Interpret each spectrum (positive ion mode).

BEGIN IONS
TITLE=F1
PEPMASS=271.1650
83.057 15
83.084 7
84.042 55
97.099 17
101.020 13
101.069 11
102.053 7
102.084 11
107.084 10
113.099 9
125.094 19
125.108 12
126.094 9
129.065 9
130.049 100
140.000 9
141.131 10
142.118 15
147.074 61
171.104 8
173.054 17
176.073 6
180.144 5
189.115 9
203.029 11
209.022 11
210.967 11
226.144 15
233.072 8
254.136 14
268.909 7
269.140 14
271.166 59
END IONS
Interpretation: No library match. No formula scored well. Neutral losses: CH3NO to 226.144, C6H10O4 to 125.108. Fragments with one fitting formula: 173.054 C6H9N2O4+, 130.049 C5H8NO3+, 129.065 C5H9N2O2+, 125.108 C7H13N2+. Observed at 162 s.

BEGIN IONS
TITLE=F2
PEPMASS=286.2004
79.054 1
85.027 20 C4H5O2+
86.029 2
97.100 1
125.097 1
131.036 1
144.099 1
159.112 1
169.118 1
200.106 1
215.047 1
217.111 1
218.042 1
220.019 1
227.127 15 C12H19O4+ (C3H9N lost)
228.134 5
229.081 1
238.064 1
249.066 1
251.108 1
269.248 1
283.089 1
286.201 100 C15H28NO4+ precursor
END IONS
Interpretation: Ion formula C15H28NO4+; adduct and structure open. This scan alone may not settle the call. Observed at 164 s.

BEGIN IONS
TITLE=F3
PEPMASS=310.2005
81.068 3
82.069 3
85.027 90 C4H5O2+
86.032 4
92.048 11
97.100 3
105.069 6 C8H9+
107.087 3
108.043 23
121.097 3
131.075 3
131.090 3
133.060 3
140.046 4
144.100 5
147.079 5
149.095 4 C10H13O+ (C7H15NO3 lost)
154.059 12
155.067 4
156.012 30
156.077 81
157.050 11 C7H9O4+ (C10H19N lost)
157.079 4
163.150 3
173.056 4
174.069 3
218.020 12
230.079 4
236.022 3
245.106 20
249.107 6
251.131 18
252.131 11
253.125 3
308.184 5
310.201 100 C17H28NO4+ precursor
END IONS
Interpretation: Ion formula C17H28NO4+; adduct and structure open. This scan alone may not settle the call. Observed at 171 s.

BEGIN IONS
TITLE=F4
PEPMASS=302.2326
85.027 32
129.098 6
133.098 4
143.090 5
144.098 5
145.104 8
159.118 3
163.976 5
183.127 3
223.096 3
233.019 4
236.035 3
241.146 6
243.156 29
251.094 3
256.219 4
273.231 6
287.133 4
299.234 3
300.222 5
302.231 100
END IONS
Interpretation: Ion formula probably C16H32NO4+. Observed at 179 s.

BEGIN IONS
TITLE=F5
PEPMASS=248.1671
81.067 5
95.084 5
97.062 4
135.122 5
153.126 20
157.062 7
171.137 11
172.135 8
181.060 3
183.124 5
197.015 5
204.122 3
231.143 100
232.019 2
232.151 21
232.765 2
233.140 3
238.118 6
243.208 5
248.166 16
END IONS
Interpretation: Ion formula probably C12H26NO2S+. This scan alone may not settle the call. Observed at 180 s.

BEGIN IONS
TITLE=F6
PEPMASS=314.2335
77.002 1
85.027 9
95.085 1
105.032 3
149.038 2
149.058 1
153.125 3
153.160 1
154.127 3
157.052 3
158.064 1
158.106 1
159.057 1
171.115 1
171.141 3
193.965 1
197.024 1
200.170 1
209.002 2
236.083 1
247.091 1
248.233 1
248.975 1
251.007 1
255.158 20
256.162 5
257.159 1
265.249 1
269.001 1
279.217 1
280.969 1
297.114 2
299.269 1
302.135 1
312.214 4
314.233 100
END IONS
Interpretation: Ion formula probably C17H32NO4+. Observed at 186 s.

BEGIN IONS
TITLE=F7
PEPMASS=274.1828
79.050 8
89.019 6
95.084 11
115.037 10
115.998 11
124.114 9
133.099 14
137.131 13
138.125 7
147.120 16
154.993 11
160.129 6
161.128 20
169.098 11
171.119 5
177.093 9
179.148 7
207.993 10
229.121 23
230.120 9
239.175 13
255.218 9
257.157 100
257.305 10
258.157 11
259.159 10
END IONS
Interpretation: Ion formula probably C14H28NO2S+. Observed at 191 s.

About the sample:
Species: Homo sapiens
Mass spectrometer: maXis
Sample metadata: material: feces; method: reverse phase C18, ESI positive, maXis II; clinical group: healthy; extract: methanol-water (1:1)
Data set: twin study
Keywords: fecal, NAFLD, twins
Repository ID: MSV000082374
